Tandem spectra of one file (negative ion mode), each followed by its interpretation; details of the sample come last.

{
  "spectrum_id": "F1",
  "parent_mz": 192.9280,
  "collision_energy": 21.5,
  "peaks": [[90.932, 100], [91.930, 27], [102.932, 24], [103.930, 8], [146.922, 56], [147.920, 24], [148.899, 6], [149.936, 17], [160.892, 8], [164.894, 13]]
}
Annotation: Likely inorganic or metal-containing ion. Confidence 0.80. Elutes at 1143 s.

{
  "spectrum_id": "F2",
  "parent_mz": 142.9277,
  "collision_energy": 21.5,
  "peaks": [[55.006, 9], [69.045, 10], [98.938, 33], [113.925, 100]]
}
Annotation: Likely inorganic or metal-containing ion. Confidence 0.65. Elutes at 1148 s.

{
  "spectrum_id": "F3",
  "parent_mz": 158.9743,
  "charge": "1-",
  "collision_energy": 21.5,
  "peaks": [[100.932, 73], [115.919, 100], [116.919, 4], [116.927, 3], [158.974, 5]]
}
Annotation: Likely inorganic or metal-containing ion. Confidence 0.80. Elutes at 1145 s.

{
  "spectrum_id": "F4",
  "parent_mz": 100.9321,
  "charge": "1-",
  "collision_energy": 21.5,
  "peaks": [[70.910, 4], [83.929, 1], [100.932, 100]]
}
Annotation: Likely inorganic or metal-containing ion. This scan alone may not settle the call. Confidence 0.78. Elutes at 1149 s.

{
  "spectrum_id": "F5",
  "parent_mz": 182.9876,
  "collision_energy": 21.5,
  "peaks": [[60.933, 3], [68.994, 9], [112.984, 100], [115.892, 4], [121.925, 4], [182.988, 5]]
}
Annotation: Likely inorganic or metal-containing ion. This scan alone may not settle the call. Confidence 0.78. Elutes at 1149 s.

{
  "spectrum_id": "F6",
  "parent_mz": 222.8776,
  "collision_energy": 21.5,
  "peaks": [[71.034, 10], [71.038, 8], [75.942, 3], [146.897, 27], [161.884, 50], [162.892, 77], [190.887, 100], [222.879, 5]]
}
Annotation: Likely inorganic or metal-containing ion. Confidence 0.80. Elutes at 1150 s.

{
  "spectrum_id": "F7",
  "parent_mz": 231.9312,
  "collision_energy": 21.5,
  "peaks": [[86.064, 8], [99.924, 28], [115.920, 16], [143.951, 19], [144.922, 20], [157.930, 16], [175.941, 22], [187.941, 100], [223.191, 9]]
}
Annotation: Likely inorganic or metal-containing ion. Confidence 0.80. Elutes at 1151 s.

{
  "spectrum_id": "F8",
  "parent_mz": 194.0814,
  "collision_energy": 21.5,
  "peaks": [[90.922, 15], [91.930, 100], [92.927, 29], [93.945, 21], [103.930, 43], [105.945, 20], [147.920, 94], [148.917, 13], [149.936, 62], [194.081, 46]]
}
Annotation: Likely inorganic or metal-containing ion. Confidence 0.80. The spectrum may be mixed. Elutes at 1144 s.

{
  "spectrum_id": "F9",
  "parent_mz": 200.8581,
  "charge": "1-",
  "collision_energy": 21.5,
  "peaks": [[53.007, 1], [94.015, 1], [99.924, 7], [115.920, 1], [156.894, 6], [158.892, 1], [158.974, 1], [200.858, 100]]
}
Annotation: Likely inorganic or metal-containing ion. Confidence 0.80. Elutes at 1138 s.

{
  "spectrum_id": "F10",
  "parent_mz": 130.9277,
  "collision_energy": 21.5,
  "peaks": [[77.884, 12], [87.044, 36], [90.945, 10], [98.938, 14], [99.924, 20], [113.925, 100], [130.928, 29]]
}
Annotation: Likely inorganic or metal-containing ion. Confidence 0.80. Elutes at 1145 s.

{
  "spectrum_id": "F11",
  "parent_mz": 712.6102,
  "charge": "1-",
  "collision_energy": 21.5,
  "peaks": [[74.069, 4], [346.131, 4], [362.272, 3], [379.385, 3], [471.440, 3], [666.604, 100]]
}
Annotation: Tentative composition C42H82NO7-. Confidence 0.90. Elutes at 1150 s.

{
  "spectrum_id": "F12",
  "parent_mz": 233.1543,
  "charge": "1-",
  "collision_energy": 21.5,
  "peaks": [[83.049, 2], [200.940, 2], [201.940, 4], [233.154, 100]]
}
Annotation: Tentative composition C15H21O2-. Possibly formed in the source. Elutes at 1144 s.

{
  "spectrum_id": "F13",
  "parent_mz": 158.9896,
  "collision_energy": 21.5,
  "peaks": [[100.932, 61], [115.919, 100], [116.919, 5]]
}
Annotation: Likely inorganic or metal-containing ion. Confidence 0.80. The spectrum may be mixed. Elutes at 1140 s.

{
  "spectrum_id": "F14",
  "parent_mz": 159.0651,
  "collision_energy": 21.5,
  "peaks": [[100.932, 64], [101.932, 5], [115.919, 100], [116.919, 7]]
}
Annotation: Likely inorganic or metal-containing ion. Confidence 0.80. The spectrum may be mixed. Elutes at 1147 s.

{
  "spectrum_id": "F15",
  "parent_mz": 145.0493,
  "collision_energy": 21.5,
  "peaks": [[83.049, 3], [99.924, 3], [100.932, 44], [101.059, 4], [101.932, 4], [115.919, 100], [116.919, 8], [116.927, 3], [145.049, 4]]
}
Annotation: Likely inorganic or metal-containing ion. Confidence 0.80. The spectrum may be mixed. Elutes at 1149 s.

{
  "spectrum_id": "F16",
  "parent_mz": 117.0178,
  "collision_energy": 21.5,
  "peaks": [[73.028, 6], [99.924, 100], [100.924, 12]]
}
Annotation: Likely inorganic or metal-containing ion. Confidence 0.80. The spectrum may be mixed. Elutes at 1149 s.

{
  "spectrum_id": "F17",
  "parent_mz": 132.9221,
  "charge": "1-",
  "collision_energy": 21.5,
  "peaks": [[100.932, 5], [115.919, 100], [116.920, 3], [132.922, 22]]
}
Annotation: Likely inorganic or metal-containing ion. This scan alone may not settle the call. Confidence 0.78. Elutes at 1149 s.

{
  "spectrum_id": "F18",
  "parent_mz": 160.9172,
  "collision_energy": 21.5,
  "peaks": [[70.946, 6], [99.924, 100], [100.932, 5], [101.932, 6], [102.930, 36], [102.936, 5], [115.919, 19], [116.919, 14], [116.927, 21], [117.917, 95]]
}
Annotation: Likely inorganic or metal-containing ion. Confidence 0.80. The spectrum may be mixed. Elutes at 1150 s.

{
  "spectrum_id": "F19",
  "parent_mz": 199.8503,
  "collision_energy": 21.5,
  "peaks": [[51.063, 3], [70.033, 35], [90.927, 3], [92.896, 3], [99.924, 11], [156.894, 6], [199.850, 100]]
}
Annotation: Likely inorganic or metal-containing ion. This scan alone may not settle the call. Confidence 0.78. Elutes at 1141 s.

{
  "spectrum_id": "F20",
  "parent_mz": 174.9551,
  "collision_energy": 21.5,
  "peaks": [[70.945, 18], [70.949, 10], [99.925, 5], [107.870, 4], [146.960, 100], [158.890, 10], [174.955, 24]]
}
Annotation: Likely inorganic or metal-containing ion. Confidence 0.80. Elutes at 1144 s.

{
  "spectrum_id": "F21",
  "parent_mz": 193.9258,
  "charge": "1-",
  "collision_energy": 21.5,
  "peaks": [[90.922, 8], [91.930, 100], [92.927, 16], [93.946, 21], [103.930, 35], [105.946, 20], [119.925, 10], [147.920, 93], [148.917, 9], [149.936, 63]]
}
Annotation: Likely inorganic or metal-containing ion. Confidence 0.80. Elutes at 1143 s.

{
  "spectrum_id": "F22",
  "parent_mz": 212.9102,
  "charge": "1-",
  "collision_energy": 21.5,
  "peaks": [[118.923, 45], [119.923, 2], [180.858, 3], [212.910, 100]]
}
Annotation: Likely inorganic or metal-containing ion. Confidence 0.80. Elutes at 1150 s.

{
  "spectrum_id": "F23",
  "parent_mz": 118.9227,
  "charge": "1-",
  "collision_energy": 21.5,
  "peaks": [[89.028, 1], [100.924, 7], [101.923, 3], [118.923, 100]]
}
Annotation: Likely inorganic or metal-containing ion. This scan alone may not settle the call. Confidence 0.78. The spectrum may be mixed. Elutes at 1148 s.

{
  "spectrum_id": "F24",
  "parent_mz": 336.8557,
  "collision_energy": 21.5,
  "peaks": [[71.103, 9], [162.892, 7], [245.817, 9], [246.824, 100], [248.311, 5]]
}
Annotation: Likely inorganic or metal-containing ion. This scan alone may not settle the call. Confidence 0.78. Elutes at 1138 s.

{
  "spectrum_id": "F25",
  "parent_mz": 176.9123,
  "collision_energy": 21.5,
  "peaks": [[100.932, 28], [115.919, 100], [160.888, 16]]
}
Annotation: Likely inorganic or metal-containing ion. Confidence 0.80. Elutes at 1144 s.

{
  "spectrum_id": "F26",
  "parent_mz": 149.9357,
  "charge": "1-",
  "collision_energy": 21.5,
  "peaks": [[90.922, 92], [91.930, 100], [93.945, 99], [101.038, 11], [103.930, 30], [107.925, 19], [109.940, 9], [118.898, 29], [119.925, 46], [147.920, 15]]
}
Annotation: Likely inorganic or metal-containing ion. Confidence 0.80. Elutes at 1143 s.

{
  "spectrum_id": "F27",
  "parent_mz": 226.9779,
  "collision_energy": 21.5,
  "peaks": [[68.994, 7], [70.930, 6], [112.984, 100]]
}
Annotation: Likely inorganic or metal-containing ion. This scan alone may not settle the call. Confidence 0.78. Elutes at 1147 s.

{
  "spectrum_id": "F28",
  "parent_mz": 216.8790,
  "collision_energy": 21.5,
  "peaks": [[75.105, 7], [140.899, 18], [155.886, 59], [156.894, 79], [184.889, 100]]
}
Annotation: Likely inorganic or metal-containing ion. Confidence 0.80. Elutes at 1149 s.

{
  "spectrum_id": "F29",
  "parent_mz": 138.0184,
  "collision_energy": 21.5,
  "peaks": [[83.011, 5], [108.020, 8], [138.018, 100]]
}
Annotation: Likely inorganic or metal-containing ion. This scan alone may not settle the call. Confidence 0.78. Elutes at 1144 s.

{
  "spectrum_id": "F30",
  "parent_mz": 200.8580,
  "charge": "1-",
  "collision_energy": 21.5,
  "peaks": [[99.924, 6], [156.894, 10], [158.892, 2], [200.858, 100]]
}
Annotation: Likely inorganic or metal-containing ion. Confidence 0.80. Elutes at 1149 s.

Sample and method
Organism or sample type: Solanum lycopersicum
Mass spectrometer: Thermo Q Exactive Plus Orbitrap
Treatment: control (no waterlogging)
Extract: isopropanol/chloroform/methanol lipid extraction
Method: C30 reversed phase, negative mode
Strain: Moneymaker
Material: roots
Sample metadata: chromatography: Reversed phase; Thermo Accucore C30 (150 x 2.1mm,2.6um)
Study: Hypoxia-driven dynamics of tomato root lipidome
